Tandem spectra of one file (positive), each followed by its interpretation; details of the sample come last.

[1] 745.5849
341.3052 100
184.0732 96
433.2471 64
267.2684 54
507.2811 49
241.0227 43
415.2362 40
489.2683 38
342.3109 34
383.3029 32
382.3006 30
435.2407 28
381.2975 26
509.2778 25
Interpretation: Ion C41H82N2O7P+, likely [M+H]+ of C41H81N2O7P; structure open. This scan alone may not settle the call. Estimated probability 0.72. tR 8.4 min.
Fragment ions: 184.0732 C5H15NO4P+ | 241.0227 C5H10N2O7P+ | 267.2684 C18H35O+ | 341.3052 C21H41O3+ | 383.3029 C18H44N2O4P+ | 433.2471 C20H38N2O6P+

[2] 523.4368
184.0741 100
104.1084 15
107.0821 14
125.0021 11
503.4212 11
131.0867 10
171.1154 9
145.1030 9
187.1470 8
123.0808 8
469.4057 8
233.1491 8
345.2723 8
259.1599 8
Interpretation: Small ions: 131.0867 C10H11+, 123.0808 C8H11O+. tR 8.6 min.

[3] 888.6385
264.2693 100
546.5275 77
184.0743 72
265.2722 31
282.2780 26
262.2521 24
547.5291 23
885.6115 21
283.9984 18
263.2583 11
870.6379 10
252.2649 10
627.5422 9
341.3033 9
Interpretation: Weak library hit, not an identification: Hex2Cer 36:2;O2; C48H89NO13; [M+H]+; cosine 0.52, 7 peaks. tR 9.4 min.

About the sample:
Sample origin: Homo sapiens
Acquired on: maXis
Material: plasma
Data set: S aureus infection biomarkers
